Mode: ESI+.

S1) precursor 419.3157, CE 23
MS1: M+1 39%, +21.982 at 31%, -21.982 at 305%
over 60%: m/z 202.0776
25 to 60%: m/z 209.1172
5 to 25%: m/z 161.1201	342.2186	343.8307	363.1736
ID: No formula scored well. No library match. Elutes at 13.4 min.

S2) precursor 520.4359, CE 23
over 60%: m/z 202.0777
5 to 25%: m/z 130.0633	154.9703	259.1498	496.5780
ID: Tentative composition C32H58NO4+. The spectrum may be mixed. Elutes at 13.5 min.

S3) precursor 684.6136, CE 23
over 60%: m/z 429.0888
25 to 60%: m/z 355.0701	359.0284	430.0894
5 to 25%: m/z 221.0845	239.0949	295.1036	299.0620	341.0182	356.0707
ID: Likely siloxane background ion. (p = 0.95) The spectrum may be mixed. Elutes at 13.5 min.

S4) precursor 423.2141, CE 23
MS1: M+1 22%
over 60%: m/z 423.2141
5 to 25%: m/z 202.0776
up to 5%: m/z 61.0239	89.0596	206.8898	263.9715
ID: Ranked ion formulas (unconfirmed): C24H32NaO5+ 0.37. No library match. Elutes at 13.4 min.

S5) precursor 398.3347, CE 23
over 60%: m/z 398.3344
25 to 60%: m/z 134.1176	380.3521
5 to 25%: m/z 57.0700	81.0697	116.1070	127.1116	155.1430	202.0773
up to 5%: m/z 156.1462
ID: Ion formula C24H45O4+; adduct and structure open. What was isolated is the M+1 isotope of that ion. The spectrum may be mixed. Elutes at 13.4 min.

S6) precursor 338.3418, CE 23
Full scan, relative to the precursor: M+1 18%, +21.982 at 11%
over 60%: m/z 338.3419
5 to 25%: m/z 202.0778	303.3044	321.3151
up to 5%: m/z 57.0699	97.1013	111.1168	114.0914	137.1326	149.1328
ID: Tentatively the lipid FA 22:1 amide (C22H43NO, [M+H]+). (p = 0.52). Elutes at 13.4 min.
Peak assignments: 338.3419: C22H44NO+ (precursor); 321.3151: C22H41O+ (NH3 lost); 303.3044: C22H39+ (H2O + NH3 lost); 149.1328: C11H17+; 137.1326: C10H17+; 114.0914: C6H12NO+; 111.1168: C8H15+; 97.1013: C7H13+; 57.0699: C4H9+

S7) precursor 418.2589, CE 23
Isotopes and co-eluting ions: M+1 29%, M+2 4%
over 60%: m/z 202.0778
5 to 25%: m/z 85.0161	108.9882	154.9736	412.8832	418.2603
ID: Tentative composition C24H36NO5+. (p = 0.60). Elutes at 13.5 min.
Structure candidates for C24H35NO5 [M+H]+, most likely first: 0.37 Decoquinate, CCCCCCCCCCOc1cc2c(O)c(C(=O)OCC)cnc2cc1OCC; 0.63 none of these
Peak assignments: 418.2603: C24H36NO5+ (precursor); 202.0778: C16H10+•

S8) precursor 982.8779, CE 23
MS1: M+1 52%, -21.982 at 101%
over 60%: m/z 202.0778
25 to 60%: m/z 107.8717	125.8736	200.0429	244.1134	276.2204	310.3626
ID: Tentative composition C63H116NO6+. This scan alone may not settle the call. Some main peaks are unassigned, so the spectrum may be mixed. Elutes at 13.5 min.

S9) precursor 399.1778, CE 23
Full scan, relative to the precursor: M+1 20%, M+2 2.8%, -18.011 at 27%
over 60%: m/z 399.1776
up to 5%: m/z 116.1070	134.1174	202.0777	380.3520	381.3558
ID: Tentative composition C21H28NaO6+. This ion alone may not settle the call. Elutes at 13.5 min.

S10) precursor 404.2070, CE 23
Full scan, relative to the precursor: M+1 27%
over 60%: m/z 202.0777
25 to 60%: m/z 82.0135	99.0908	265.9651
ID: Tentative composition C22H30NO6+. This scan alone may not settle the call. (p = 0.77). Elutes at 13.4 min.
Peak assignments: 202.0777: C16H10+•

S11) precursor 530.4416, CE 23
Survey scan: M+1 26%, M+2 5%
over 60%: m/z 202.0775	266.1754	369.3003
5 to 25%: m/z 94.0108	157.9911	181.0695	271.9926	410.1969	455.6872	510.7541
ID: Tentative composition C30H60NO6+. This scan alone may not settle the call. Elutes at 13.5 min.

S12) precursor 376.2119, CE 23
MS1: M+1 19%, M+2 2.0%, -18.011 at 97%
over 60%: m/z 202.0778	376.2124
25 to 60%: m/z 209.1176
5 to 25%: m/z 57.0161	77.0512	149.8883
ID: [M+NH4]+ of C21H26O5, probably Bisphenol A (2,3-dihydroxypropyl) glycidyl ether, CC(C)(c1ccc(OCC(O)CO)cc1)c1ccc(OCC2CO2)cc1. This scan alone may not settle the call. (p = 0.71). Elutes at 13.5 min.
Structure candidates for C21H26O5 [M+NH4]+, most likely first: 0.71 Bisphenol A (2,3-dihydroxypropyl) glycidyl ether, CC(C)(c1ccc(OCC(O)CO)cc1)c1ccc(OCC2CO2)cc1; 0.29 none of these
Peak assignments: 376.2124: C21H30NO5+ (precursor); 209.1176: C12H17O3+ (piece *C(C)(C)c1ccc(OCC(O)CO)cc1); 202.0778: C16H10+•

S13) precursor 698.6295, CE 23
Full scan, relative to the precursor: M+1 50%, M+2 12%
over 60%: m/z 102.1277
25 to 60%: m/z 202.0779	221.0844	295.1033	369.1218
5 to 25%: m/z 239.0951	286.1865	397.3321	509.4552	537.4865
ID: Ion formula C42H84NO6+; adduct and structure open. This scan alone may not settle the call. Elutes at 13.4 min.

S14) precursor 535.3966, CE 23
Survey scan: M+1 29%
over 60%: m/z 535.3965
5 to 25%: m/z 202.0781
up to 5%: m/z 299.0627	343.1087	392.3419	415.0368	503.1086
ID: Tentative composition C30H56NaO6+. This ion alone may not settle the call. Elutes at 13.5 min.

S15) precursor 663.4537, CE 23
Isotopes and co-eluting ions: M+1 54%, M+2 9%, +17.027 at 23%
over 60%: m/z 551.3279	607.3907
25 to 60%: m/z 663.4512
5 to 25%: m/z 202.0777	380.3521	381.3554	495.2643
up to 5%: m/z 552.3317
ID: [M+H]+ of C42H63O4P, probably Tris(2,4-di-tert-butylphenyl)phosphate, CC(C)(C)c1ccc(OP(=O)(Oc2ccc(C(C)(C)C)cc2C(C)(C)C)Oc2ccc(C(C)(C)C)cc2C(C)(C)C)c(C(C)(C)C)c1. Likely class: Organic phosphoric acids and derivatives. (p = 0.77). Elutes at 13.4 min.
Structure candidates for C42H63O4P [M+H]+, most likely first: 0.77 Tris(2,4-di-tert-butylphenyl)phosphate, CC(C)(C)c1ccc(OP(=O)(Oc2ccc(C(C)(C)C)cc2C(C)(C)C)Oc2ccc(C(C)(C)C)cc2C(C)(C)C)c(C(C)(C)C)c1; 0.23 none of these
Peak assignments: 663.4512: C42H64O4P+ (precursor); 607.3907: C38H56O4P+ (C4H8 lost); 551.3279: C34H48O4P+; 495.2643: C30H40O4P+; 202.0777: C16H10+•

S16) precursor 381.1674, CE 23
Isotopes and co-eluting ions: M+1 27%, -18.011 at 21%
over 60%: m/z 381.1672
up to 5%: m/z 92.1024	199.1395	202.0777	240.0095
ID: Tentative composition C21H26NaO5+. This ion alone may not settle the call. (p = 0.70). Elutes at 13.4 min.
Peak assignments: 381.1672: C21H26NaO5+ (precursor); 202.0777: C16H10+•

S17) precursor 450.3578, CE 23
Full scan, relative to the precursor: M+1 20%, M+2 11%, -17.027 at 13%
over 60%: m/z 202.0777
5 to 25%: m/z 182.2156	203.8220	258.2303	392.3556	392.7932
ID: Tentative composition C27H48NO4+. This scan alone may not settle the call. Elutes at 13.4 min.

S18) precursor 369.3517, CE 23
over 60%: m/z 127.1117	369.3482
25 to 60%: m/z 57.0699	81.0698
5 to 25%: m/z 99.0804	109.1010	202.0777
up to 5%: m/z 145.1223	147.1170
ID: Ion formula C27H45+; adduct and structure open. This scan alone may not settle the call. The spectrum may be mixed. Elutes at 13.4 min.

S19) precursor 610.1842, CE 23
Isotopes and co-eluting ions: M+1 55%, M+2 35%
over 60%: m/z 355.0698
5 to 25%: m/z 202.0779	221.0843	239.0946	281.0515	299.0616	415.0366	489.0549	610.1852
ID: Likely siloxane background ion. (p = 0.95). Elutes at 13.4 min.

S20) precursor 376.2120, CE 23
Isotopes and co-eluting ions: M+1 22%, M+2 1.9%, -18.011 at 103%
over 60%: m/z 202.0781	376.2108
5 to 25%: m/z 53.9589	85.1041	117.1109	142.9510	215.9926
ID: Tentative composition C21H30NO5+. This scan alone may not settle the call. Elutes at 13.4 min.

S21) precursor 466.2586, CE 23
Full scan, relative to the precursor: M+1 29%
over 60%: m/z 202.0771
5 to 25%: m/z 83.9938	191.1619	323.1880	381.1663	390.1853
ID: Ranked ion formulas (unconfirmed): C28H36NO5+ 0.37. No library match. Elutes at 13.5 min.

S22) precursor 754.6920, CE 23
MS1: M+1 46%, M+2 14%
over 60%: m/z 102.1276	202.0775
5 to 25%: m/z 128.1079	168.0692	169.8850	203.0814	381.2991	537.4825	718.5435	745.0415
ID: Tentative composition C46H92NO6+. Elutes at 13.5 min.

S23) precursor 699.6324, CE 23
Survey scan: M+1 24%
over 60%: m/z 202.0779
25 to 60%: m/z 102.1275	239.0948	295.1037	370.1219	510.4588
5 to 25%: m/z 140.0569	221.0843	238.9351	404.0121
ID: Tentative composition C42H84NO6+. What was isolated is the M+1 isotope of that ion. Elutes at 13.4 min.

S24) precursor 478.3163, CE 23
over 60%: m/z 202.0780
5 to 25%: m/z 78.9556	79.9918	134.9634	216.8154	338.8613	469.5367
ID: Ranked ion formulas (unconfirmed): C27H44NO6+ 0.08. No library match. The spectrum may be mixed. Elutes at 13.4 min.

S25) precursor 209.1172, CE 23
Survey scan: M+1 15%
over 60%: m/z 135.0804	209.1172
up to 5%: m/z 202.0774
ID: Likely formula C12H16O3 ([M+H]+, ion C12H17O3+). (p = 0.80). Elutes at 13.5 min.
Peak assignments: 209.1172: C12H17O3+ (precursor); 135.0804: C9H11O+ (C3H6O2 lost)

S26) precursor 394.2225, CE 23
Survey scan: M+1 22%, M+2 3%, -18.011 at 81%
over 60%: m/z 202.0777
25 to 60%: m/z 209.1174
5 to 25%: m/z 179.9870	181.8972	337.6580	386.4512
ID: Tentative composition C21H32NO6+. This scan alone may not settle the call. (p = 0.70). Elutes at 13.5 min.
Peak assignments: 209.1174: C12H17O3+; 202.0777: C16H10+•

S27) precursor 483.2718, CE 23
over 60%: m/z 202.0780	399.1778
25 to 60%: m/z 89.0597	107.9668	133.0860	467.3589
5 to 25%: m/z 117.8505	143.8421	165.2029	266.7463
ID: Ranked ion formulas (unconfirmed): C22H44O9P+ 0.33. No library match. Elutes at 13.5 min.

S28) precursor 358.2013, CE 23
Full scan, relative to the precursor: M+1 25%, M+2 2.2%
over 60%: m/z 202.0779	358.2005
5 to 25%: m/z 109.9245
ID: Tentative composition C21H28NO4+. This scan alone may not settle the call. Elutes at 13.4 min.

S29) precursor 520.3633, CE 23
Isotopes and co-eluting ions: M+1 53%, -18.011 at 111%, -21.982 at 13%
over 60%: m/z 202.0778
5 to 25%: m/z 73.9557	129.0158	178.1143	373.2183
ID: Ranked ion formulas (unconfirmed): C30H50NO6+ 0.22. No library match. Elutes at 13.5 min.

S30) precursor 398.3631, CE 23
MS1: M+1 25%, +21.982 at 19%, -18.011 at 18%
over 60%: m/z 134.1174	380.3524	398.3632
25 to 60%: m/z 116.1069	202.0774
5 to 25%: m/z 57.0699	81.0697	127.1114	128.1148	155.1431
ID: Tentatively the lipid FA 18:1 amide of diisopropanolamine (C24H47NO3, [M+H]+). (p = 0.59). Elutes at 13.5 min.
Peak assignments: 398.3632: C24H48NO3+ (precursor); 380.3524: C24H46NO2+ (H2O lost); 155.1431: C10H19O+; 134.1174: C6H16NO2+; 127.1114: C8H15O+; 116.1069: C6H14NO+; 81.0697: C6H9+; 57.0699: C4H9+

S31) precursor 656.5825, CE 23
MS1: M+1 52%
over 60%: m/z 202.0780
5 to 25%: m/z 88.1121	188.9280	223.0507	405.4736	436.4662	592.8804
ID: Tentative composition C39H78NO6+. This scan alone may not settle the call. Elutes at 13.4 min.

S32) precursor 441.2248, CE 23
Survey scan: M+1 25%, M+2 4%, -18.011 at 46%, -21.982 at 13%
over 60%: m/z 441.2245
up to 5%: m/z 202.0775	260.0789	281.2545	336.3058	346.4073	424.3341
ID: Tentative composition C24H34NaO6+. This ion alone may not settle the call. Elutes at 13.5 min.

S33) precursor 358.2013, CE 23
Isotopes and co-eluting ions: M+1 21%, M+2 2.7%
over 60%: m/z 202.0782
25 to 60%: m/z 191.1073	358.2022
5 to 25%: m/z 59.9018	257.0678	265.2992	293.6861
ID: Tentative composition C21H28NO4+. This scan alone may not settle the call. Elutes at 13.5 min.

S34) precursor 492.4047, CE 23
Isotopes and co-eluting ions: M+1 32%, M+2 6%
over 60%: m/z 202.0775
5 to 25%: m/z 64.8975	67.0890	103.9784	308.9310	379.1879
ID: Tentative composition C30H54NO4+. This scan alone may not settle the call. Elutes at 13.4 min.

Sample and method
Species: Homo sapiens
Mass spectrometer: Thermo Orbitrap Exploris 240
Preparation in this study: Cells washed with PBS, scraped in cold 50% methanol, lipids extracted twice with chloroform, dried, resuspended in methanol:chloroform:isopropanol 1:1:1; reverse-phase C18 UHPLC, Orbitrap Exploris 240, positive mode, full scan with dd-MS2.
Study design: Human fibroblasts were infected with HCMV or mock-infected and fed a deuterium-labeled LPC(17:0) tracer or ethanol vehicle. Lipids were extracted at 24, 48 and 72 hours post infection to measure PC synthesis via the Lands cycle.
Material: cultured fibroblast cells
Strain: HFF-hTERT fibroblasts
Time: 48 hours post infection
Treatment: HCMV infection (TB40/E-GFP)
Dataset: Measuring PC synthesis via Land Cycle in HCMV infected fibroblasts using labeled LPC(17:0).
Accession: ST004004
